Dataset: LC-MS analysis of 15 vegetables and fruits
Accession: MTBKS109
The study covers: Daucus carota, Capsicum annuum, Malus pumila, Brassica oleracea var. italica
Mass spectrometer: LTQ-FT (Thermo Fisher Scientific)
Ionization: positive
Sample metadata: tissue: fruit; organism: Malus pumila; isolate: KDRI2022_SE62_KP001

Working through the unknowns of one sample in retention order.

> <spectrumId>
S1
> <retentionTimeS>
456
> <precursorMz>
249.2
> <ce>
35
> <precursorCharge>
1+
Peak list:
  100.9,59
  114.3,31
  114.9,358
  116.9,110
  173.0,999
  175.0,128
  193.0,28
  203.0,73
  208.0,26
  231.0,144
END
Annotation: Ion formula probably C13H29O4+. The call may need more than this one scan.

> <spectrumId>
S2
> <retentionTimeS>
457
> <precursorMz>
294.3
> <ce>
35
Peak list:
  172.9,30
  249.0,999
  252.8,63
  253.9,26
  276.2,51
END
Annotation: Ion formula probably C15H36NO4+. The call may need more than this one scan.

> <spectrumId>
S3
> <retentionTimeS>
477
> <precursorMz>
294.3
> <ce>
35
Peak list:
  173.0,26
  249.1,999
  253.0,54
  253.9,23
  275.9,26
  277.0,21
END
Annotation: Ion formula probably C15H36NO4+. The call may need more than this one scan.

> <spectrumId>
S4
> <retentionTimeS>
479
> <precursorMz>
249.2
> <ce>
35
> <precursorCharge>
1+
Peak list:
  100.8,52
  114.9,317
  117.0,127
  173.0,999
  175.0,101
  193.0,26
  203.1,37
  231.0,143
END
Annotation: Ion formula probably C13H29O4+. The call may need more than this one scan.

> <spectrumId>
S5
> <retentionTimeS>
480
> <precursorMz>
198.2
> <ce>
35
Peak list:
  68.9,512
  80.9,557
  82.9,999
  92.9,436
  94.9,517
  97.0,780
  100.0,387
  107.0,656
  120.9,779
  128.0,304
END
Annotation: Ion formula probably C12H24NO+. The call may need more than this one scan.

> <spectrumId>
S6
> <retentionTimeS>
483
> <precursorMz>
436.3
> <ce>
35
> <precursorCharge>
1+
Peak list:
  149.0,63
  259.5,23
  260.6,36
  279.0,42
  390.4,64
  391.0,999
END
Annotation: Ion formula probably C26H46NO4+. The call may need more than this one scan.

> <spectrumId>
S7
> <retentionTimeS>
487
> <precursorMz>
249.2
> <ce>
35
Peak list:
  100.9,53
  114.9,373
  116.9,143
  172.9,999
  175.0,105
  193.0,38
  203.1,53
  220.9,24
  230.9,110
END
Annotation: Ion formula probably C13H29O4+. The call may need more than this one scan.

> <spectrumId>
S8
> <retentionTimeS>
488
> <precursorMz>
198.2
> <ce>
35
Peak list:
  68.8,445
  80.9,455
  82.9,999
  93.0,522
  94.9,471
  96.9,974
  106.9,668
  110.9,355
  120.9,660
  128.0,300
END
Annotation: Ion formula probably C12H24NO+. The call may need more than this one scan.

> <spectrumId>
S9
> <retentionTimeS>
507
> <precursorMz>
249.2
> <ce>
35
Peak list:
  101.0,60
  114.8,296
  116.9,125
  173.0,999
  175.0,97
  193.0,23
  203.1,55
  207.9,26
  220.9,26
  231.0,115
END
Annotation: Ion formula probably C13H29O4+. The call may need more than this one scan.

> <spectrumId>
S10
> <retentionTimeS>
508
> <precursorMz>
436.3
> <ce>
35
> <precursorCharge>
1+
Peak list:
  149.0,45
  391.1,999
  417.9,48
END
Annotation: Ion formula probably C26H46NO4+. The call may need more than this one scan.

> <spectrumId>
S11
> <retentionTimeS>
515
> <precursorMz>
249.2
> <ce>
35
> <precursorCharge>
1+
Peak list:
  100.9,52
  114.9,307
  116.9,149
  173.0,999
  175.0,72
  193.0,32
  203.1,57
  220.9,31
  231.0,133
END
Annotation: Ion formula probably C13H29O4+. The call may need more than this one scan.

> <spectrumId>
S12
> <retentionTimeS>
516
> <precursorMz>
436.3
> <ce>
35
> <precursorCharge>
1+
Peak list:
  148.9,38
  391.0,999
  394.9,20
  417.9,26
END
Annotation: Ion formula probably C26H46NO4+. The call may need more than this one scan.

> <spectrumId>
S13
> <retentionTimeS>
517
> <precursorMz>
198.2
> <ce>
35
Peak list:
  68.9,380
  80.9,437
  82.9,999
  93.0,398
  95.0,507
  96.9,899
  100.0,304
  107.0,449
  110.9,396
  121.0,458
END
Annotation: Ion formula probably C12H24NO+. The call may need more than this one scan.

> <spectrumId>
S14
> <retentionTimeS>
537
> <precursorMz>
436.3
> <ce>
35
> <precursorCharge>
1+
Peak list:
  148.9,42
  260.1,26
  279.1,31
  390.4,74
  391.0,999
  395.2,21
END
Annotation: Ion formula probably C26H46NO4+. The call may need more than this one scan.

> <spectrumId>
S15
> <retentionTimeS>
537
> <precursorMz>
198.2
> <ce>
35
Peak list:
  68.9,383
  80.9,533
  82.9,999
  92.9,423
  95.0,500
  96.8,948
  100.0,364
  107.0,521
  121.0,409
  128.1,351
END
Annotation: Ion formula probably C12H24NO+. The call may need more than this one scan.

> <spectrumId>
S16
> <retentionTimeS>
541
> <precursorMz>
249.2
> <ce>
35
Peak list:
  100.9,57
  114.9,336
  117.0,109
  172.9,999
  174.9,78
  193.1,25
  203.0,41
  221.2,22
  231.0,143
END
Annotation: Ion formula probably C13H29O4+. The call may need more than this one scan.

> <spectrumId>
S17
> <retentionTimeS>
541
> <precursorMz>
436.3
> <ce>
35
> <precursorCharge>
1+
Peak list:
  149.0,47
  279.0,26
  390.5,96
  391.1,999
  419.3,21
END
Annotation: Ion formula probably C26H46NO4+. The call may need more than this one scan.

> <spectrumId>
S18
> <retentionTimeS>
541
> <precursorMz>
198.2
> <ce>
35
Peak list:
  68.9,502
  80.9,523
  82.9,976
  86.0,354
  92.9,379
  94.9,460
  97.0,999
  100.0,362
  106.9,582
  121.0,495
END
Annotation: Ion formula probably C12H24NO+. The call may need more than this one scan.

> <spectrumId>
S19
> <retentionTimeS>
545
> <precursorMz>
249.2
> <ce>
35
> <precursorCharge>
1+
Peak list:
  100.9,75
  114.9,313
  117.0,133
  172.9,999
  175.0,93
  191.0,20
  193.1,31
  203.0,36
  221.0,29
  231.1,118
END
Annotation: Ion formula probably C13H29O4+. The call may need more than this one scan.

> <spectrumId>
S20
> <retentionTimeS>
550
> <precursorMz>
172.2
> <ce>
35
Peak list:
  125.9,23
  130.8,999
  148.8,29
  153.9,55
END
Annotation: Ion formula probably C10H22NO+. The call may need more than this one scan.

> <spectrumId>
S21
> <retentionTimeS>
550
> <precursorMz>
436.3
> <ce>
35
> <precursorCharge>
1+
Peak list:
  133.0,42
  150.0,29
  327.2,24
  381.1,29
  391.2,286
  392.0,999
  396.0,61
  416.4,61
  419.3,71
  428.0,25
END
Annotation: Ion formula probably C26H46NO4+. The call may need more than this one scan.

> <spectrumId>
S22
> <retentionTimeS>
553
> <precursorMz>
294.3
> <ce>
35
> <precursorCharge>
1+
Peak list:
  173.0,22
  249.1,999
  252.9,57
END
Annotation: Ion formula probably C15H36NO4+. The call may need more than this one scan.

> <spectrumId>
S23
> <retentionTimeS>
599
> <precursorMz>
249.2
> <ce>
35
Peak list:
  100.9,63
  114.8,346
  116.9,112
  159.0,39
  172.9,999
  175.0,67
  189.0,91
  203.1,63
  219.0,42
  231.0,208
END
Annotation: Ion formula probably C13H29O4+. The call may need more than this one scan.

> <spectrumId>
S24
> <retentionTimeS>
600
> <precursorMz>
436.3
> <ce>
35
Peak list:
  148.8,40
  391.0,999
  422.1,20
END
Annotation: Ion formula probably C26H46NO4+. The call may need more than this one scan.

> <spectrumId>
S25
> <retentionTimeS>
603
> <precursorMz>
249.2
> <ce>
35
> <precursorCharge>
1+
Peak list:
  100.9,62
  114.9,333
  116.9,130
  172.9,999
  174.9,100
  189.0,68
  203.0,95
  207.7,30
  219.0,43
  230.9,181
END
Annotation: Ion formula probably C13H29O4+. The call may need more than this one scan.

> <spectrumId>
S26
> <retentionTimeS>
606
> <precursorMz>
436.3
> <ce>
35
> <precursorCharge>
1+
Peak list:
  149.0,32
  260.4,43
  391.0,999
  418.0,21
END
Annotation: Ion formula probably C26H46NO4+. The call may need more than this one scan.

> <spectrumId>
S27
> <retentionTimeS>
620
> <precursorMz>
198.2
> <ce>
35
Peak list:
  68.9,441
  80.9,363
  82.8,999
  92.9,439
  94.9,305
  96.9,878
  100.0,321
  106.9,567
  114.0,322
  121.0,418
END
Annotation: Ion formula probably C12H24NO+. The call may need more than this one scan.

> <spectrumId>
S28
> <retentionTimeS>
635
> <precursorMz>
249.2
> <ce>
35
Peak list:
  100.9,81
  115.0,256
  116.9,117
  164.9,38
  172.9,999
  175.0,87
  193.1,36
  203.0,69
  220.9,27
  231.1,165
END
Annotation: Ion formula probably C13H29O4+. The call may need more than this one scan.

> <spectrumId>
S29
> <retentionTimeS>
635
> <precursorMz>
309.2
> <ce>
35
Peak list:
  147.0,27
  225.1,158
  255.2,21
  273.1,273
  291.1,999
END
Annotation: Ion formula probably C12H25N2O7+. The call may need more than this one scan.

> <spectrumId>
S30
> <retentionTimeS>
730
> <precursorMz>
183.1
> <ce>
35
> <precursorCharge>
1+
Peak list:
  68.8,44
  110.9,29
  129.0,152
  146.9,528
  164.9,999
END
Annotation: Ion formula probably C6H15O6+. The call may need more than this one scan.
